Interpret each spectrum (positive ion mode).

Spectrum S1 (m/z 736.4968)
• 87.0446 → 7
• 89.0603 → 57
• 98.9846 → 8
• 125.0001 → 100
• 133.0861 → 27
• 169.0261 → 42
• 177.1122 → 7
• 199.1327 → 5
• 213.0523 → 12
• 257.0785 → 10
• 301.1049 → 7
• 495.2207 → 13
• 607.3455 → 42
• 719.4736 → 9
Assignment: Small ions: 89.0603 C4H9O2+, 87.0446 C4H7O2+. Possible markers: 89.0603 (polyethylene glycol unit). Tentative formulas, best first: C39H71NNaO10+ (score 0.27, explains 97%). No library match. Retention time: 10.3 min.

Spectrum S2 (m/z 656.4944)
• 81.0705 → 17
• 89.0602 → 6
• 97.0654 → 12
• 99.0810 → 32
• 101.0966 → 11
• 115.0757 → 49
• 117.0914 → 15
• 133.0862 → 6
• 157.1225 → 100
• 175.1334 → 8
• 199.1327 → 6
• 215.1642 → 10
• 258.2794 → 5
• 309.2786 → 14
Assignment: Likely formula C33H66O11 ([M+NH4]+, ion C33H70NO11+). Estimated probability 0.86. Retention time: 10.4 min.
Candidates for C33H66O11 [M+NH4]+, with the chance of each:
  C=CCOCC(C)OCC(C)OCC(C)OCC(C)OCC(C)OCC(C)OCC(C)OCC(C)OCC(C)OCC(C)O (in silico) (0.15)
  C=CCOC(C)COC(C)COC(C)COC(C)COC(C)COC(C)COC(C)COC(C)COC(C)COC(C)CO (in silico) (0.05)
  other (0.80)

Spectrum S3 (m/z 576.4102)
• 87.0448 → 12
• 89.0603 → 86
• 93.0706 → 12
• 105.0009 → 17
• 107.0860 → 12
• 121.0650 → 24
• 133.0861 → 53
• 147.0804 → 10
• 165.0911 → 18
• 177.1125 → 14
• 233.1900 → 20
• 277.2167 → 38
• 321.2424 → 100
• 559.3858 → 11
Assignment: Losses from the precursor: NH3 to 559.3858. Composition C30H58NO9+; not identified further. Estimated probability 1.00. Retention time: 10.4 min.

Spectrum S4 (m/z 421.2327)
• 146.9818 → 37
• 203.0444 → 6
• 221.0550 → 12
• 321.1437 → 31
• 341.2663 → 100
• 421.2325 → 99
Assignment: Likely Tri(butoxyethyl)phosphate, CCCCOCCOP(=O)(OCCOCCCC)OCCOCCCC (C18H39O7P, [M+Na]+). Estimated probability 0.88. Retention time: 10.4 min.
Candidates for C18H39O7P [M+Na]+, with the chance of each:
  Tri(butoxyethyl)phosphate, CCCCOCCOP(=O)(OCCOCCCC)OCCOCCCC (0.88)
  other (0.12)

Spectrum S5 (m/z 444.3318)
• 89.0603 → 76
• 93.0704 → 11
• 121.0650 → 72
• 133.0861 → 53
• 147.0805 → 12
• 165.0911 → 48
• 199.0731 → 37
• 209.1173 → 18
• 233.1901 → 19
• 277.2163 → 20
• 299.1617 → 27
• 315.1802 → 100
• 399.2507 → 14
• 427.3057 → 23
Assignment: Losses from the precursor: NH3 to 427.3057. [M+NH4]+ of C24H42O6; a weak lead is CC(C)(C)CC(C)(C)c1ccc(OCCOCCOCCOCCOCCO)cc1 or something close to it. Class: Benzene and substituted derivatives. Estimated probability 0.52. Retention time: 10.4 min.
Candidates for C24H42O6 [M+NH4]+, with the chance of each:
  CC(C)(C)CC(C)(C)c1ccc(OCCOCCOCCOCCOCCO)cc1 (0.35)
  other (0.65)

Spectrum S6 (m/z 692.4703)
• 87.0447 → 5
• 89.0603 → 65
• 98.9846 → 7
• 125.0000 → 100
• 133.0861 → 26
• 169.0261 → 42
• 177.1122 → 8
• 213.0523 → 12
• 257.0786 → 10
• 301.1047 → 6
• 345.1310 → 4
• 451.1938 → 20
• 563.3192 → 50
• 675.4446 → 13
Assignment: Losses from the precursor: NH3 to 675.4446. Small ions: 89.0603 C4H9O2+, 87.0447 C4H7O2+. Possible markers: 89.0603 (polyethylene glycol unit). Tentative formulas, best first: C37H67NNaO9+ (score 0.21, explains 100%). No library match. Retention time: 10.4 min.

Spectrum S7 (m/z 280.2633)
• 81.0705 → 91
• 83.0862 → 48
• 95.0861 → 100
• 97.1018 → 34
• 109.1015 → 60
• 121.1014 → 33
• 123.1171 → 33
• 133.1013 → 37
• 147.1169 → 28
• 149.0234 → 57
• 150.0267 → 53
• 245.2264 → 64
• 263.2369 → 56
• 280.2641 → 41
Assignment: Losses from the precursor: NH3 to 263.2369, H2O + NH3 to 245.2264. Probably FA 18:2 amide, C18H33NO, as [M+H]+. Estimated probability 0.78. Retention time: 10.4 min.

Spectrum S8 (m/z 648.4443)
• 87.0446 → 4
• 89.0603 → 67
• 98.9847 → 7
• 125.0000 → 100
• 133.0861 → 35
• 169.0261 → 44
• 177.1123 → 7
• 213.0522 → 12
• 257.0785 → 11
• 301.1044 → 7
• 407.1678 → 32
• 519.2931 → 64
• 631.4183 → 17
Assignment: Small ions: 89.0603 C4H9O2+. Possible markers: 89.0603 (polyethylene glycol unit). No formula scored well. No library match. Retention time: 10.4 min.

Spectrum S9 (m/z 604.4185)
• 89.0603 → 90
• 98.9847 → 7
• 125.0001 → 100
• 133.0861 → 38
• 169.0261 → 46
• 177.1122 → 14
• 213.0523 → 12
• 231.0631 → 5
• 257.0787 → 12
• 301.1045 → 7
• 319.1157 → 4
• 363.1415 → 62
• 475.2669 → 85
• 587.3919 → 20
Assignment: Small ions: 89.0603 C4H9O2+. Possible markers: 89.0603 (polyethylene glycol unit). Tentative formulas, best first: C33H59NNaO7+ (score 0.37, explains 91%). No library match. Retention time: 10.5 min.

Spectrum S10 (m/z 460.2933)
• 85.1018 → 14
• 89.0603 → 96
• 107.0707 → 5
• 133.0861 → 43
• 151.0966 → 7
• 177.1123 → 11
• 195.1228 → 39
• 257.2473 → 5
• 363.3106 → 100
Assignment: Likely CCCCCCCCCCCCOCCOCCOCCOCCOS(=O)(=O)O or a close isomer (C20H42O8S, [M+NH4]+). Class: Organic sulfuric acids and derivatives. Estimated probability 0.75. Retention time: 10.5 min.
Candidates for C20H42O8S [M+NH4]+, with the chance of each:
  CCCCCCCCCCCCOCCOCCOCCOCCOS(=O)(=O)O (0.75)
  other (0.25)

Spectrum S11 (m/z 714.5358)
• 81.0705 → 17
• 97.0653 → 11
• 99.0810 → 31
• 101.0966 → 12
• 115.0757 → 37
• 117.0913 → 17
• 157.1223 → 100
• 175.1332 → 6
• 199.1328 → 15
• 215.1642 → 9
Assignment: Tentative composition C36H76NO12+. Estimated probability 0.69. Retention time: 10.6 min.
Candidates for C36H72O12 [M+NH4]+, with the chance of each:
  C=CCOCC(C)OCC(C)OCC(C)OCC(C)OCC(C)OCC(C)OCC(C)OCC(C)OCC(C)OCC(C)OCC(C)O (in silico) (0.17)
  other (0.83)

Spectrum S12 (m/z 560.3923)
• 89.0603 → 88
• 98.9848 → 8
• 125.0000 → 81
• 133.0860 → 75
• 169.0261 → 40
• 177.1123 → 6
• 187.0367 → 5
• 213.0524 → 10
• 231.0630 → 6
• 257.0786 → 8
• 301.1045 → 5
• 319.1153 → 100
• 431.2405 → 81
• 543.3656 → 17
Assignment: Tentative composition C26H59NO9P+. This ion alone may not settle the call. Estimated probability 0.75. Retention time: 10.7 min.

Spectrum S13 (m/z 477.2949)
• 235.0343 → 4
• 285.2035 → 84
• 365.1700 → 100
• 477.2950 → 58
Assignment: Likely formula C22H47O7P ([M+Na]+, ion C22H47NaO7P+). Class: Organic phosphoric acids and derivatives. This ion alone may not settle the call. Estimated probability 0.85. Retention time: 10.7 min.

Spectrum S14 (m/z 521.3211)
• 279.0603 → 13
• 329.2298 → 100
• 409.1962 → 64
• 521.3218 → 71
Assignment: Likely formula C24H51O8P ([M+Na]+, ion C24H51NaO8P+). This scan alone may not settle the call. Estimated probability 0.77. Retention time: 10.7 min.

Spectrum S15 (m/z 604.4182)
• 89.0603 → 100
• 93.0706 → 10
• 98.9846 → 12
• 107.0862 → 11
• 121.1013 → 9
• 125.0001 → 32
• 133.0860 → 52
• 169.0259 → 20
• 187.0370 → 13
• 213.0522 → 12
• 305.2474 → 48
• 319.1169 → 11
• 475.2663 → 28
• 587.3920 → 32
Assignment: Small ions: 107.0862 C8H11+, 93.0706 C7H9+, 89.0603 C4H9O2+. Possible markers: 89.0603 (polyethylene glycol unit). No formula scored well. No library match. Retention time: 11.0 min.

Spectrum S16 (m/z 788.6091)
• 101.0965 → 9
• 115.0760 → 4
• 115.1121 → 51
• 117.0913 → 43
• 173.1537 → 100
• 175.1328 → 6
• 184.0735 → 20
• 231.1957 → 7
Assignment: Likely formula C40H82O13 ([M+NH4]+, ion C40H86NO13+). Estimated probability 0.88. Retention time: 11.1 min.
Candidates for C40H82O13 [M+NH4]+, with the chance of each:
  CCCCOCC(C)OCC(C)OCC(C)OCC(C)OCC(C)OCC(C)OCC(C)OCC(C)OCC(C)OCC(C)OCC(C)OCC(C)O (0.49)
  CCCCOC(C)COC(C)COC(C)COC(C)COC(C)COC(C)COC(C)COC(C)COC(C)COC(C)COC(C)COC(C)CO (0.15)
  other (0.36)

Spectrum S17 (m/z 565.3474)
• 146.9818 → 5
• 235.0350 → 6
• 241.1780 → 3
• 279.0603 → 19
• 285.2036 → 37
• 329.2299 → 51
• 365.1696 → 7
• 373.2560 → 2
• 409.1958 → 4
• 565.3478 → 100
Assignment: Likely formula C26H55O9P ([M+Na]+, ion C26H55NaO9P+). Estimated probability 0.76. Retention time: 11.1 min.

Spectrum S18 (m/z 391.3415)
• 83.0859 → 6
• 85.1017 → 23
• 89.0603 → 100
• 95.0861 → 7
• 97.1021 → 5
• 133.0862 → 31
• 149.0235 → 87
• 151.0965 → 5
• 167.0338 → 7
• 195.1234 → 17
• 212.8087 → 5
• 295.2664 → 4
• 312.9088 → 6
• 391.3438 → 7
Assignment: [M+H]+ of C22H46O5; a weak lead is 2-[2-[2-(2-tetradecoxyethoxy)ethoxy]ethoxy]ethanol, CCCCCCCCCCCCCCOCCOCCOCCOCCO or something close to it. Class: Organooxygen compounds. Estimated probability 0.70. Retention time: 11.2 min.
Candidates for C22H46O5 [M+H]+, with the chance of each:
  2-[2-[2-(2-tetradecoxyethoxy)ethoxy]ethoxy]ethanol, CCCCCCCCCCCCCCOCCOCCOCCOCCO (0.70)
  other (0.30)

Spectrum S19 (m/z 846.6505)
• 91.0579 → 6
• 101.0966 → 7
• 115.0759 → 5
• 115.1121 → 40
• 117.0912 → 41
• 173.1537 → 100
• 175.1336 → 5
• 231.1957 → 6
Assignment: Likely formula C43H88O14 ([M+NH4]+, ion C43H92NO14+). Class: Organooxygen compounds. Estimated probability 0.84. Retention time: 11.3 min.
Candidates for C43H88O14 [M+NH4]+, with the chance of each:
  CCCCOCC(C)OCC(C)OCC(C)OCC(C)OCC(C)OCC(C)OCC(C)OCC(C)OCC(C)OCC(C)OCC(C)OCC(C)OCC(C)O (in silico) (0.17)
  CCCCOC(C)COC(C)COC(C)COC(C)COC(C)COC(C)COC(C)COC(C)COC(C)COC(C)COC(C)COC(C)COC(C)CO (0.09)
  other (0.74)

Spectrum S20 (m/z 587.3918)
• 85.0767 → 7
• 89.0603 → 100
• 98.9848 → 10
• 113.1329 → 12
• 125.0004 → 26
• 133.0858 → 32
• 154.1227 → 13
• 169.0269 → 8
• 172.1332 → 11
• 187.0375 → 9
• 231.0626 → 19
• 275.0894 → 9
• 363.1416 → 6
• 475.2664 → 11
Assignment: Small ions: 154.1227 C9H16NO+, 113.1329 C8H17+, 89.0603 C4H9O2+. Possible markers: 89.0603 (polyethylene glycol unit). No formula scored well. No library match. Retention time: 11.4 min.

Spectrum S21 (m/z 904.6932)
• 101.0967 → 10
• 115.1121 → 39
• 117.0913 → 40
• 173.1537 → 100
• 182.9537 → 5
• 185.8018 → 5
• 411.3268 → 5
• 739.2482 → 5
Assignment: Tentative composition C46H98NO15+. Estimated probability 0.66. Retention time: 11.5 min.
Candidates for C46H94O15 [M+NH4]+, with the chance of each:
  CCCCOCC(C)OCC(C)OCC(C)OCC(C)OCC(C)OCC(C)OCC(C)OCC(C)OCC(C)OCC(C)OCC(C)OCC(C)OCC(C)OCC(C)O (0.43)
  CCCCOC(C)COC(C)COC(C)COC(C)COC(C)COC(C)COC(C)COC(C)COC(C)COC(C)COC(C)COC(C)COC(C)COC(C)CO (0.09)
  other (0.48)

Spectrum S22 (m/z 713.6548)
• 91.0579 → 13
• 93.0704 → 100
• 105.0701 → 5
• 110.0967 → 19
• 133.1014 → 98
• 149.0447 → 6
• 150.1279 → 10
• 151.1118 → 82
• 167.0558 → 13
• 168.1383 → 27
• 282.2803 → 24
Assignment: Small ions: 151.1118 C10H15O+, 110.0967 C7H12N+, 93.0704 C7H9+. Tentative formulas, best first: C46H85N2O3+ (score 0.73, explains 77%). If right, neutral C46H84N2O3, [M+H]+. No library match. Retention time: 11.7 min.

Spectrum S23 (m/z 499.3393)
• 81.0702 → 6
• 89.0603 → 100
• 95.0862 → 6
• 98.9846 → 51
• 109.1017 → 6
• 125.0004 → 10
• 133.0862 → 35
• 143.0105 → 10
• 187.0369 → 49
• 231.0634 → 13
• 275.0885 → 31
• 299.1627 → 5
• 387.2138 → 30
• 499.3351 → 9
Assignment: [M+H]+ of C24H51O8P; a weak lead is bis[2-(2-octoxyethoxy)ethyl] hydrogen phosphate, CCCCCCCCOCCOCCOP(=O)(O)OCCOCCOCCCCCCCC or something close to it. Class: Organic phosphoric acids and derivatives. Estimated probability 0.51. Retention time: 11.8 min.
Candidates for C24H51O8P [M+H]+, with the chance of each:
  bis[2-(2-octoxyethoxy)ethyl] hydrogen phosphate, CCCCCCCCOCCOCCOP(=O)(O)OCCOCCOCCCCCCCC (0.19)
  CCCCCCCCCCCCCCCCOCCOCCOCCOCCOP(=O)(O)O (0.05)
  bis[2-[2-(2-ethylhexoxy)ethoxy]ethyl] hydrogen phosphate, CCCCC(CC)COCCOCCOP(=O)(O)OCCOCCOCC(CC)CCCC (0.04)
  other (0.72)

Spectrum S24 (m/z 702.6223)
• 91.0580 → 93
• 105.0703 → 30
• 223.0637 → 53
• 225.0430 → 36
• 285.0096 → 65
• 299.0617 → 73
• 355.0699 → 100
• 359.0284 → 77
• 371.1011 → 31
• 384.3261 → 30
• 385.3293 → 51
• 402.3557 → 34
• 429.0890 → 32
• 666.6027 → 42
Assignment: Losses from the precursor: 2 H2O to 666.6027. Tentative composition C44H81N2O4+. What was isolated is the M+1 isotope of that ion. Retention time: 11.9 min.

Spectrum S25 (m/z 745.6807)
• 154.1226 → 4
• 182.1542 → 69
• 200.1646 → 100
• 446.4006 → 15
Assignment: Tentative formulas, best first: C47H89N2O4+ (score 0.42, explains 69%). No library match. Retention time: 11.9 min.

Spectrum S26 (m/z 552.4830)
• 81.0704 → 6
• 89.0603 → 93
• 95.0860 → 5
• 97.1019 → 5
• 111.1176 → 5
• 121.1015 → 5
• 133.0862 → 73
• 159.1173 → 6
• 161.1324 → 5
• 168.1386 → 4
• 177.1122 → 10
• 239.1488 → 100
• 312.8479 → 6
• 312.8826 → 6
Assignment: Tentative composition C30H66NO7+. Estimated probability 0.58. Retention time: 12.0 min.
Candidates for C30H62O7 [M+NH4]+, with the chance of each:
  CCCCCCCCCCCCCCCCCCOCCOCCOCCOCCOCCOCCO (0.25)
  CCCCCCCCCCCCCCCCCCC(O)COCCOCCOCCOCCOCCO (0.16)
  other (0.59)

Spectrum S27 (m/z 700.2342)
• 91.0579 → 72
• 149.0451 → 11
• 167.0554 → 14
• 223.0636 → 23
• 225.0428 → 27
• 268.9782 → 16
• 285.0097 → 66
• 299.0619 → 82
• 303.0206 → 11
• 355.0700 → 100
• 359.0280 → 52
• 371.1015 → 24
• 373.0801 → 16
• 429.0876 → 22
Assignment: Reads as siloxane background ion. Estimated probability 0.95. Retention time: 12.1 min.

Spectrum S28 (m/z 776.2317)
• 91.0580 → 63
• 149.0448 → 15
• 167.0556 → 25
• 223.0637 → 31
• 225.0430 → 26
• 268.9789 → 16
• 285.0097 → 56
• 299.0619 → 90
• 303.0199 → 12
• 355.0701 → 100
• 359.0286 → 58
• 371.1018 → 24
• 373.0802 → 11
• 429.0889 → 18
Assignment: Reads as siloxane background ion. Estimated probability 0.95. Retention time: 12.4 min.

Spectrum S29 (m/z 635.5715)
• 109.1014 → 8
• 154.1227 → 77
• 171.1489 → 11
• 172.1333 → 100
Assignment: Reads as inorganic or metal-containing ion. This scan alone may not settle the call. Estimated probability 0.78. Retention time: 13.1 min.

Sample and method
Source given for the study: environmental samples
MS platform: Q Exactive
Preparation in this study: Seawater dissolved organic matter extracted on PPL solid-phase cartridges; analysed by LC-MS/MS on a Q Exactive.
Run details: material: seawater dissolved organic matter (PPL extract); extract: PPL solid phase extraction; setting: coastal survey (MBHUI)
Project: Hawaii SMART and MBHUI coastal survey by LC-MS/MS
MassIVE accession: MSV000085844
